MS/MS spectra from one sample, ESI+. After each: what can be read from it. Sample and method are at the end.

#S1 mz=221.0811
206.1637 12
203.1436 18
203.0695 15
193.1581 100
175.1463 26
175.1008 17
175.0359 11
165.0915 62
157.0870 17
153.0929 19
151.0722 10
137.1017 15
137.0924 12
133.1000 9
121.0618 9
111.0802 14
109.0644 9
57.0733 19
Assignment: Tentative composition C12H13O4+. May be an in-source fragment. Elutes at 717 s.

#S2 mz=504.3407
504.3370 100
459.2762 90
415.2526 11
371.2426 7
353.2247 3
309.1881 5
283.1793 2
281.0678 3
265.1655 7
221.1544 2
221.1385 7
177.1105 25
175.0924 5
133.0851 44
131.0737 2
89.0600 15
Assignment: Tentative composition C22H50NO11+. Elutes at 731 s.
Ranked candidates for C22H46O11 [M+NH4]+: CCOCCOCCOCCOCCOCCOCCOCCOCCOCCOCCO 0.43; other 0.57
Assigned peaks: 89.0600 C4H9O2+; 133.0851 C6H13O3+; 177.1105 C8H17O4+; 221.1385 C10H21O5+; 265.1655 C12H25O6+; 371.2426 C20H35O6+ (C2H15NO5 lost); 415.2526 C18H39O10+ (C4H11NO lost); 459.2762 C20H43O11+ (C2H7N lost); 504.3370 C22H50NO11+ precursor

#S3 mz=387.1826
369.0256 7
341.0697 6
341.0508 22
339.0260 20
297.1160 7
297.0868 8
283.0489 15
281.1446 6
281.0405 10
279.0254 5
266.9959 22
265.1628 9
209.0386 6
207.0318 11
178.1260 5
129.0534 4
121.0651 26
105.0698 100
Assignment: Tentative composition C22H27O6+. Elutes at 735 s.
Ranked candidates for C22H26O6 [M+H]+: Cc1ccc(C2OC3COC(c4ccc(C)cc4)OC3C(C(O)CO)O2)cc1 0.43; Cc1ccc(C2OC3COC(c4ccccc4C)OC3C(C(O)CO)O2)cc1 0.05; Cc1cccc(C2OC3COC(c4cccc(C)c4)OC3C(C(O)CO)O2)c1 0.03; other 0.49
Assigned peaks: 105.0698 C8H9+; 121.0651 C8H9O+; 129.0534 C6H9O3+; 297.1160 C18H17O4+ (C4H10O2 lost)

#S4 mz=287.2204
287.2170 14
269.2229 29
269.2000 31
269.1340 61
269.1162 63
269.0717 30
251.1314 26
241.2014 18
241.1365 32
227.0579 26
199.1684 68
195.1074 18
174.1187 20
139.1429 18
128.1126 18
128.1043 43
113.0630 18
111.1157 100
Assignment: Tentatively 2,2,4-Trimethyl-1,3-pentadienol diisobutyrate, CC(C)C(=O)OCC(C)(C)C(OC(=O)C(C)C)C(C)C (C16H30O4, [M+H]+). Elutes at 739 s.

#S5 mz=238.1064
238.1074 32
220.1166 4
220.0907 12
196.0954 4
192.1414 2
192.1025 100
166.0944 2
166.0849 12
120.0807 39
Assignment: [M+H]+ of C12H15NO4; a weak lead is N-lactoyl-phenylalanine, CC(O)C(=O)NC(Cc1ccccc1)C(=O)O or something close to it. Likely class: Carboxylic acids and derivatives. Elutes at 740 s.
Ranked candidates for C12H15NO4 [M+H]+: N-lactoyl-phenylalanine, CC(O)C(=O)NC(Cc1ccccc1)C(=O)O 0.20; other 0.80
Assigned peaks: 120.0807 C8H10N+ (C4H6O4 lost); 166.0849 C9H12NO2+ (C3H4O2 lost); 192.1025 C11H14NO2+ (CH2O2 lost); 238.1074 C12H16NO4+ precursor

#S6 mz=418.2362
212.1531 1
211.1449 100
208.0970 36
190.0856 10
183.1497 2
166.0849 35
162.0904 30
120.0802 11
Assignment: Ion C22H32N3O5+, likely [M+H]+ of C22H31N3O5; structure open. Elutes at 744 s.
Assigned peaks: 120.0802 C8H10N+; 162.0904 C10H12NO+; 166.0849 C9H12NO2+; 190.0856 C11H12NO2+; 208.0970 C11H14NO3+; 211.1449 C11H19N2O2+

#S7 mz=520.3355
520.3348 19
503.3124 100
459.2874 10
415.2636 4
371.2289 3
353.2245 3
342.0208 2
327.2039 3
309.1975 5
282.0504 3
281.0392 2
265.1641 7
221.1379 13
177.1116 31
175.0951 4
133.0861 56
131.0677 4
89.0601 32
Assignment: Likely undecaethylene glycol, OCCOCCOCCOCCOCCOCCOCCOCCOCCOCCOCCO (C22H46O12, [M+NH4]+). Likely class: Organooxygen compounds. Elutes at 747 s.
Ranked candidates for C22H46O12 [M+NH4]+: undecaethylene glycol, OCCOCCOCCOCCOCCOCCOCCOCCOCCOCCOCCO 0.84; other 0.16
Assigned peaks: 89.0601 C4H9O2+ from *CCOCCO; 133.0861 C6H13O3+ from *CCOCCOCCO; 177.1116 C8H17O4+ from *CCOCCOCCOCCO; 221.1379 C10H21O5+ from *CCOCCOCCOCCOCCO; 265.1641 C12H25O6+ from *CCOCCOCCOCCOCCOCCO; 503.3124 C22H47O12+ (NH3 lost); 520.3348 C22H50NO12+ precursor

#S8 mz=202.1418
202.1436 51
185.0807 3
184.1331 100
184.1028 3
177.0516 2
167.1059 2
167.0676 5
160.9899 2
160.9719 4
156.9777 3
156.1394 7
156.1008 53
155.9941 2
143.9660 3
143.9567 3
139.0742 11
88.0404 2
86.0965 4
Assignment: Ion C10H20NO3+, likely [M+H]+ of C10H19NO3; structure open. Elutes at 759 s.
Assigned peaks: 86.0965 C5H12N+ (C5H8O3 lost); 139.0742 C8H11O2+ (C2H9NO lost); 156.1008 C8H14NO2+ (C2H6O lost); 156.1394 C9H18NO+ (CH2O2 lost); 184.1331 C10H18NO2+ (H2O lost); 202.1436 C10H20NO3+ precursor

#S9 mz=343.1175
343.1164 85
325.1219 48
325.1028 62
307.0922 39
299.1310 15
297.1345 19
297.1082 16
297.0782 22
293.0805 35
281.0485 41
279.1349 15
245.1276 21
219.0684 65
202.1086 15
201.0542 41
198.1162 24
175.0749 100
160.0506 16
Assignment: Tentative composition C19H19O6+. Elutes at 760 s.

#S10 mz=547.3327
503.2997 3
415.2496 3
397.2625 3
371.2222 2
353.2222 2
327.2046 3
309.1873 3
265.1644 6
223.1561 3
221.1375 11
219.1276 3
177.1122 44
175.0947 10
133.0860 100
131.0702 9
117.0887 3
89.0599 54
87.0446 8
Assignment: Tentatively dodecaethylene glycol, OCCOCCOCCOCCOCCOCCOCCOCCOCCOCCOCCOCCO (C24H50O13, [M+H]+). Likely class: Organooxygen compounds. Elutes at 760 s.
Ranked candidates for C24H50O13 [M+H]+: dodecaethylene glycol, OCCOCCOCCOCCOCCOCCOCCOCCOCCOCCOCCOCCO 0.70; other 0.30
Assigned peaks: 87.0446 C4H7O2+; 89.0599 C4H9O2+; 131.0702 C6H11O3+; 133.0860 C6H13O3+; 175.0947 C8H15O4+; 177.1122 C8H17O4+; 221.1375 C10H21O5+; 265.1644 C12H25O6+

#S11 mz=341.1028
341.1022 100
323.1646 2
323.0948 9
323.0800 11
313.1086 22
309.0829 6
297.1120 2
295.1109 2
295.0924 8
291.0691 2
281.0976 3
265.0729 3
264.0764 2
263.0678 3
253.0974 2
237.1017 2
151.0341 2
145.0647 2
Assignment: Tentative composition C19H17O6+. Elutes at 763 s.
Assigned peaks: 145.0647 C10H9O+ (C9H8O5 lost); 263.0678 C17H11O3+ (C2H6O3 lost); 265.0729 C13H13O6+ (C6H4 lost); 291.0691 C18H11O4+ (CH6O2 lost); 297.1120 C18H17O4+ (CO2 lost); 313.1086 C18H17O5+ (CO lost); 323.0948 C19H15O5+ (H2O lost); 341.1022 C19H17O6+ precursor

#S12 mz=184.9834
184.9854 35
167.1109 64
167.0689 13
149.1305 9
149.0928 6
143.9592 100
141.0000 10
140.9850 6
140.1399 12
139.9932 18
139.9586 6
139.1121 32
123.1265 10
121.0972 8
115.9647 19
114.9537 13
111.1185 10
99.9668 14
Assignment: Reads as inorganic or metal-containing ion. This scan alone may not settle the call. Elutes at 767 s.

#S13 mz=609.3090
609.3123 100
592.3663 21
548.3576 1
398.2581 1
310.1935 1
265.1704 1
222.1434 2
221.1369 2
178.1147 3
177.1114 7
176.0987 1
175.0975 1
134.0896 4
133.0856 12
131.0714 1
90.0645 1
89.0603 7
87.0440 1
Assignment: Ion C26H50NaO14+, likely [M+Na]+ of C26H50O14; structure open. Another ion of the same compound would help confirm this. Elutes at 773 s.
Assigned peaks: 89.0603 C4H9O2+; 131.0714 C6H11O3+; 133.0856 C6H13O3+; 175.0975 C8H15O4+; 177.1114 C8H17O4+; 221.1369 C10H21O5+; 609.3123 C26H50NaO14+ precursor

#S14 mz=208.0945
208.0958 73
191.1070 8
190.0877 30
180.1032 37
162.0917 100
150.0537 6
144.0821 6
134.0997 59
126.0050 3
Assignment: Ion C11H14NO3+, likely [M+H]+ of C11H13NO3; structure open. Elutes at 776 s.
Assigned peaks: 144.0821 C10H10N+ (CH2O2 + H2O lost); 150.0537 C8H8NO2+ (C3H6O lost); 162.0917 C10H12NO+ (CH2O2 lost); 180.1032 C10H14NO2+ (CO lost); 190.0877 C11H12NO2+ (H2O lost); 208.0958 C11H14NO3+ precursor

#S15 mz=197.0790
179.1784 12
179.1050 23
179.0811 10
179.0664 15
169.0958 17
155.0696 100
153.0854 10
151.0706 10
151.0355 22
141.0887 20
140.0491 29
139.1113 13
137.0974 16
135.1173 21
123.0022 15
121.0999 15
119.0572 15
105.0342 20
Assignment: Tentative composition C10H13O4+. Elutes at 777 s.

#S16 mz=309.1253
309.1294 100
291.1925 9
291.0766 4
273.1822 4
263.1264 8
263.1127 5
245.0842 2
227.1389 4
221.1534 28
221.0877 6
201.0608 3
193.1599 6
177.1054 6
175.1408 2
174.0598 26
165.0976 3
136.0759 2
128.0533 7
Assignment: Likely benzylpenilloic acid, CC1(C)SC(CNC(=O)Cc2ccccc2)NC1C(=O)O (C15H20N2O3S, [M+H]+). Elutes at 792 s.
Ranked candidates for C15H20N2O3S [M+H]+: benzylpenilloic acid, CC1(C)SC(CNC(=O)Cc2ccccc2)NC1C(=O)O 0.71; other 0.29
Assigned peaks: 128.0533 C6H10NS+ (C9H11NO3 lost); 136.0759 C8H10NO+ from *NC(=O)Cc1ccccc1; 174.0598 C7H12NO2S+ from *CC1NC(C(=O)O)C(C)(C)S1; 177.1054 C7H17N2OS+ (C8H4O2 lost); 193.1599 C13H21O+ (C2N2O2S lost); 221.1534 C14H21O2+ (CN2OS lost); 227.1389 C11H19N2O3+ (C4H2S lost); 309.1294 C15H21N2O3S+ precursor

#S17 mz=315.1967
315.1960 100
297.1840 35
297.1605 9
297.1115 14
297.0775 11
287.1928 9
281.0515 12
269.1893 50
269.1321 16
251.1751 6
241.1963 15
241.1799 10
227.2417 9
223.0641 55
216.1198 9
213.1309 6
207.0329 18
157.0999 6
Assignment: Ion C20H27O3+, likely [M+H]+ of C20H26O3; structure open. Elutes at 792 s.

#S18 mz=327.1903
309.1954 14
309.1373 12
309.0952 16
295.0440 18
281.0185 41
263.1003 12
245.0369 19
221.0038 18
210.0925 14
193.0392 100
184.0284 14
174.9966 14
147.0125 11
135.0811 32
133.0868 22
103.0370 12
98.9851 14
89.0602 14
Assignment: Tentative composition C16H27N2O5+. This spectrum alone may not be enough to confirm it. Elutes at 792 s.

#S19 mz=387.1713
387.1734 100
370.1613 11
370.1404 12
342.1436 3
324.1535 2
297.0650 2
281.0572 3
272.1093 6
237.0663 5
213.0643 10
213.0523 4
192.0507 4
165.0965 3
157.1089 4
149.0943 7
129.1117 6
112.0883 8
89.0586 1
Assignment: Tentatively COc1cc(C)c(S(=O)(=O)NC(N)=NCCCC(N)C(=O)O)c(C)c1C (C16H26N4O5S, [M+H]+). Elutes at 792 s.
Ranked candidates for C16H26N4O5S [M+H]+: COc1cc(C)c(S(=O)(=O)NC(N)=NCCCC(N)C(=O)O)c(C)c1C 0.66; other 0.34
Assigned peaks: 157.1089 C6H13N4O+; 237.0663 C6H13N4O4S+ (C10H14O lost); 324.1535 C15H22N3O5+ (CH5NS lost); 370.1404 C16H24N3O5S+ (NH3 lost); 387.1734 C16H27N4O5S+ precursor

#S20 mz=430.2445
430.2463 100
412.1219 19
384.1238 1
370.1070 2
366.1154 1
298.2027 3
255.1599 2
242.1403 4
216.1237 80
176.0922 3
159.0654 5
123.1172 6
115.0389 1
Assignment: Tentatively COC(=O)CCC(=O)OCCN1C(C)(C)CC(OC(=O)CCC(=O)OC)CC1(C)C (C21H35NO8, [M+H]+). Likely class: Carboxylic acids and derivatives. Elutes at 797 s.
Ranked candidates for C21H35NO8 [M+H]+: COC(=O)CCC(=O)OCCN1C(C)(C)CC(OC(=O)CCC(=O)OC)CC1(C)C 0.67; CC1(C)CC(OC(=O)CCCC(=O)O)CC(C)(C)N1CCOC(=O)CCCC(=O)O (in silico) 0.03; other 0.30
Assigned peaks: 123.1172 C9H15+; 159.0654 C7H11O4+; 216.1237 C10H18NO4+; 242.1403 C12H20NO4+ (C9H16O4 lost); 298.2027 C16H28NO4+ (C5H8O4 lost); 430.2463 C21H36NO8+ precursor

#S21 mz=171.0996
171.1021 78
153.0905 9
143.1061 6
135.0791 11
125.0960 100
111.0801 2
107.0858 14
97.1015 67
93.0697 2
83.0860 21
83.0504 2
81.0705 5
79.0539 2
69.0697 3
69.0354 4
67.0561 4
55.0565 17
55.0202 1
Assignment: Tentative composition C9H15O3+. This scan alone may not settle the call. Elutes at 797 s.
Assigned peaks: 81.0705 C6H9+ (C3H6O3 lost); 83.0860 C6H11+ (C3H4O3 lost); 97.1015 C7H13+ (C2H2O3 lost); 107.0858 C8H11+ (CH2O2 + H2O lost); 125.0960 C8H13O+ (CH2O2 lost); 135.0791 C9H11O+ (2 H2O lost); 143.1061 C8H15O2+ (CO lost); 153.0905 C9H13O2+ (H2O lost); 171.1021 C9H15O3+ precursor

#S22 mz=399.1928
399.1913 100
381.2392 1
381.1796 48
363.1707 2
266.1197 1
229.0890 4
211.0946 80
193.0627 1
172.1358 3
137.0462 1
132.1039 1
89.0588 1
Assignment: Tentative composition C22H27N2O5+. Elutes at 798 s.
Assigned peaks: 211.0946 C11H15O4+ (C11H12N2O lost); 229.0890 C14H13O3+ (C8H14N2O2 lost); 381.1796 C22H25N2O4+ (H2O lost); 399.1913 C22H27N2O5+ precursor

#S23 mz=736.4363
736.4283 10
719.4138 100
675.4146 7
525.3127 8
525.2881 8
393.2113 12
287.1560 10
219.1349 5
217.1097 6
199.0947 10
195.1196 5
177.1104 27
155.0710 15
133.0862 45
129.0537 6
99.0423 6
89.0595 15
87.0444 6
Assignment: Tentative composition C32H66NO17+. Elutes at 798 s.
Assigned peaks: 87.0444 C4H7O2+; 89.0595 C4H9O2+; 99.0423 C5H7O2+; 129.0537 C6H9O3+; 133.0862 C6H13O3+; 155.0710 C8H11O3+; 177.1104 C8H17O4+; 199.0947 C10H15O4+; 675.4146 C31H63O15+ (CH3NO2 lost); 719.4138 C32H63O17+ (NH3 lost); 736.4283 C32H66NO17+ precursor

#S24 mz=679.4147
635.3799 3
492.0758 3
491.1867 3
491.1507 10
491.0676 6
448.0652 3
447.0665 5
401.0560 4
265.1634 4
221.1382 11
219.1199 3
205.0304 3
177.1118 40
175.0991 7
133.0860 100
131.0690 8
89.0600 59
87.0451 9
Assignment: Tentative composition C30H63O16+. Another ion of the same compound would help confirm this. Elutes at 800 s.
Assigned peaks: 87.0451 C4H7O2+; 89.0600 C4H9O2+; 131.0690 C6H11O3+; 133.0860 C6H13O3+; 177.1118 C8H17O4+; 221.1382 C10H21O5+

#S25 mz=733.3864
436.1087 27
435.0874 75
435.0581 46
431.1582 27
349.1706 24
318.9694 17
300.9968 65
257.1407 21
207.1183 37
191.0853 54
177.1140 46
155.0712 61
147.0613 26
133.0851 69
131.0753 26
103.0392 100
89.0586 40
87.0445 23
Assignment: Tentative composition C32H61O18+. Elutes at 807 s.
Ranked candidates for C32H60O18 [M+H]+: O=C(O)CCCCC(=O)OCCOCCOCCOCCOCCOCCOCCOCCOCCOCCOCCOCCOCC(=O)O 0.38; other 0.62
Assigned peaks: 87.0445 C4H7O2+; 89.0586 C4H9O2+; 103.0392 C4H7O3+; 133.0851 C6H13O3+; 155.0712 C8H11O3+; 177.1140 C8H17O4+; 191.0853 C15H11+; 207.1183 C16H15+; 257.1407 C13H21O5+; 435.0581 C12H19O17+

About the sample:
Species: Aspergillus sydowii
Mass spectrometer: TripleTOF 5600
Sample: strain: EXF-12860; treatment: 5.13 M NaCl; material: culture supernatant; method: TripleTOF 5600+ positive, Phenyl-Hexyl nanoLC; time: 4 days
Title: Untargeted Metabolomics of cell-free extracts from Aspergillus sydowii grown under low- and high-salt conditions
Keywords: untargeted metabolomics, exometabolome, aspergillus
